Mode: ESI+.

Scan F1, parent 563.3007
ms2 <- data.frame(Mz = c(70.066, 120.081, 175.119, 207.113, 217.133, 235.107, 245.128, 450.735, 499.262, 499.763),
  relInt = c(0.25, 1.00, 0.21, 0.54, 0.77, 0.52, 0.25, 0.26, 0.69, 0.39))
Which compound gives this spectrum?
Small ions: 70.066 C4H8N+. No formula scored well. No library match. Retention 245 s.

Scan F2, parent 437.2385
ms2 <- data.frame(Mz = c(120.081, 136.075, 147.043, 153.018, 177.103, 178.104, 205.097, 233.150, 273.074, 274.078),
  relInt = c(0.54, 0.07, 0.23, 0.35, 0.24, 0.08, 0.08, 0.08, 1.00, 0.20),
  annotation = c("C8H10N+", NA, "C9H7O2+", "C7H5O4+", "C10H13N2O+", NA, "C11H13N2O2+", "C10H21N2O4+", NA, NA))
Identity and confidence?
C21H33N4O6+; most likely C21H32N4O6 as [M+H]+. No structure assigned. This scan alone may not settle the call. Estimated probability 0.75. Retention 239 s.

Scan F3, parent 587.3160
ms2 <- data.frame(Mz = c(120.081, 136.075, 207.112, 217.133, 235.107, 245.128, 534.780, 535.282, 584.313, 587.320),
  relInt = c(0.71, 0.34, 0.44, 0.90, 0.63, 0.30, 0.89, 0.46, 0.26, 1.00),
  annotation = c("C8H10N+", "C8H10NO+", "C11H15N2O2+", "C13H17N2O+", "C12H15N2O3+", "C14H17N2O2+", NA, NA, NA, "precursor"))
Identity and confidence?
Best ion formula, uncertain: C29H43N6O7+. Another ion of the same compound would help confirm this. Estimated probability 0.67. Retention 244 s.

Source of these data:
Source given for the study: food metagenome
Mass spectrometer: maXis
Study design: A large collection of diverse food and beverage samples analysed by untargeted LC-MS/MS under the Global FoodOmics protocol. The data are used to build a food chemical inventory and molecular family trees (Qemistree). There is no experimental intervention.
Run details: material: soylent; method: dilution 1x
Title: GFOP - subsets - Qemistree
MassIVE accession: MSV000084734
